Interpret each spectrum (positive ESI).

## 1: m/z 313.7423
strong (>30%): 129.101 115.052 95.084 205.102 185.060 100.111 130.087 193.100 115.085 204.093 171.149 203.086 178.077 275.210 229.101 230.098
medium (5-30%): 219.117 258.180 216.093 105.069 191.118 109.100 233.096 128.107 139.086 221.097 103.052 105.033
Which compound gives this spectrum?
Fragments with one fitting formula: 100.111 C6H14N+. It comes off at 467 s.

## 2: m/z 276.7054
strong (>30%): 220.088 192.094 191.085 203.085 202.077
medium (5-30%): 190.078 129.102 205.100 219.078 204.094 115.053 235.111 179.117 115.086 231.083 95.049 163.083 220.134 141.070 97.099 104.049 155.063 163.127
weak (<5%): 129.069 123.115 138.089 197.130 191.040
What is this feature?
Not annotated. It comes off at 468 s.

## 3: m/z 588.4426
strong (>30%): 100.111 [C6H14N+] 354.275 340.259
medium (5-30%): 467.359 227.175 [C12H23N2O2+] 199.180 [C11H23N2O+] 355.278 210.149 [C12H20NO2+] 468.362 101.114 341.262
weak (<5%): 142.086 114.091 128.106 213.160 228.178 241.191
Which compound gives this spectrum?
Tentatively CNC(C(=O)N(C)C(CC(C)C)C(=O)N(C)C(C(=O)N(C)C(C(=O)NCCc1ccccc1)C(C)C)C(C)C)C(C)C or a related isomer (C33H57N5O4, [M+H]+). Class: Carboxylic acids and derivatives. Estimated probability 0.51. It comes off at 471 s.

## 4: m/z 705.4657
strong (>30%): 358.216 118.068 [C5H12NS+] 471.301 213.160 [C11H21N2O2+]
medium (5-30%): 133.085 228.106 185.166 [C10H21N2O+] 102.067 [C3H8N3O+] 359.219 124.080 326.244 584.385 472.302 177.112 142.086 [C7H12NO2+] 196.134 [C11H18NO2+] 146.093 114.090 [C6H12NO+] 214.163 144.076 [C5H10N3O2+] 188.103 [C7H14N3O3+] 585.388
weak (<5%): 439.327 155.097 119.072 360.212 221.139 259.148
Identity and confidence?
C37H65N6O5S+; most likely C37H64N6O5S as [M+H]+. No structure assigned. Estimated probability 0.77. It comes off at 474 s.

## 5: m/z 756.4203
strong (>30%): 159.092 [C10H11N2+] 245.186 312.134 413.182 395.171 130.064 [C9H8N+] 512.250 [C26H34N5O6+] 270.123 370.234
medium (5-30%): 201.123 [C9H17N2O3+] 445.302 369.192 756.426 [C38H58N7O9+ precursor] 494.240 257.149 314.207 173.128 [C8H17N2O2+] 738.417 [C38H56N7O8+ (loss of H2O)] 199.180 [C11H23N2O+] 313.138 284.137 [C16H18N3O2+] 414.185 631.380 288.134 253.097 187.086 [C11H11N2O+] 160.095 246.189
Best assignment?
Tentatively CCC(C)C1NC(=O)C(C(C)C)NC(=O)C(C(C)O)NC(=O)C(Cc2c[nH]c3ccccc23)NC(=O)C(NC(C)=O)C(C)OC(=O)C(CC(C)C)NC1=O or a related isomer (C38H57N7O9, [M+H]+). Class: Peptidomimetics. Estimated probability 0.52. It comes off at 487 s.
Possible structures for C38H57N7O9 [M+H]+ (probability): CCC(C)C1NC(=O)C(C(C)C)NC(=O)C(C(C)O)NC(=O)C(Cc2c[nH]c3ccccc23)NC(=O)C(NC(C)=O)C(C)OC(=O)C(CC(C)C)NC1=O (0.38); not listed (0.62)

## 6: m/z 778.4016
strong (>30%): 778.407 [C38H57N7NaO9+ precursor] 133.085
medium (5-30%): 177.112 124.080 102.067 [C3H8N3O+] 326.243 144.076 188.102 166.089 665.331 146.092 168.107 117.090 [C6H13O2+] 100.111 [C6H14N+] 221.138 426.317 99.080 [C6H11O+] 283.716 155.099 232.130 196.133 [C11H18NO2+] 552.246
weak (<5%): 439.329 425.312 134.089 327.246 734.379 254.143
Identity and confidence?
Tentatively CCC(C)C1NC(=O)C(C(C)C)NC(=O)C(C(C)O)NC(=O)C(Cc2c[nH]c3ccccc23)NC(=O)C(NC(C)=O)C(C)OC(=O)C(CC(C)C)NC1=O or a related isomer (C38H57N7O9, [M+Na]+). Another ion of the same compound would help confirm this. Estimated probability 0.51. It comes off at 495 s.

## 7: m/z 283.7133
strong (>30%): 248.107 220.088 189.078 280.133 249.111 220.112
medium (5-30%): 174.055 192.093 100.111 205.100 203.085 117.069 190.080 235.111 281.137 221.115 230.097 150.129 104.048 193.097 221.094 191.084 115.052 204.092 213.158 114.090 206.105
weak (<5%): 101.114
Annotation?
No confident match or formula. It comes off at 498 s.

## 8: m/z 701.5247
strong (>30%): 354.275 100.111 [C6H14N+] 467.359
medium (5-30%): 355.278 227.175 210.149 [C12H20NO2+] 199.181 [C11H23N2O+] 468.362 580.443 196.133 [C11H18NO2+] 241.191 101.114 133.085
weak (<5%): 142.086 [C7H12NO2+] 340.260 581.446 102.067 124.080 228.179 356.280 213.197 177.112
Which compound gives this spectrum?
[M+H]+ of C39H68N6O5; probably Rhabdopeptide 700.5, CNC(C(=O)N(C)C(CC(C)C)C(=O)N(C)C(C(=O)N(C)C(C(=O)N(C)C(C(=O)NCCc1ccccc1)C(C)C)C(C)C)C(C)C)C(C)C or a near isomer. Class: Carboxylic acids and derivatives. Estimated probability 0.75. It comes off at 502 s.

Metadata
Source: Photorhabdus or Xenorhabdus
Instrument: impact
Preparation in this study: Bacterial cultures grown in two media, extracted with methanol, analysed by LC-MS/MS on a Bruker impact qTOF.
Method: Bruker impact qTOF LC-MS/MS
Material: bacterial culture extract
Extract: methanol
Project: PhotoXeno Thai screen
